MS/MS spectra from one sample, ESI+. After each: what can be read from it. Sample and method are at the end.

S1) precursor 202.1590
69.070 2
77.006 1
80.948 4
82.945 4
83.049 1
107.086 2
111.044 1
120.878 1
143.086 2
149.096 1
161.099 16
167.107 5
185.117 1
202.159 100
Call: Composition C14H20N+; not identified further. A better scan would help confirm this. It comes off at 2.0 min.

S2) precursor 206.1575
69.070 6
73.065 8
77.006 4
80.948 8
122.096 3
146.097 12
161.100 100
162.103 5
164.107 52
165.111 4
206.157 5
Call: Losses from the precursor: C2H7N to 161.100. Fragments with one fitting formula: 73.065 C4H9O+. No formula scored well. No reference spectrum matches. It comes off at 2.1 min.

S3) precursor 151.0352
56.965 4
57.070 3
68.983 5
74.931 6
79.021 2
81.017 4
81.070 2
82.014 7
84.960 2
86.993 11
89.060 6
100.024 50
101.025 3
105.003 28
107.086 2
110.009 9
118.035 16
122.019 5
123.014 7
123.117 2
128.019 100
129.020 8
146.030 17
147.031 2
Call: Likely magnesium adduct ion: MgC5H7N2O2+. Confidence 0.79. It comes off at 2.1 min.

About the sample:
Source given for the study: environmental samples
MS platform: Q Exactive
Preparation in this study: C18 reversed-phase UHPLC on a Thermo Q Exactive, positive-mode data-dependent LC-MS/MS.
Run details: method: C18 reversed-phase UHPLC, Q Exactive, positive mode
Study: EMP 500 Metabolomics
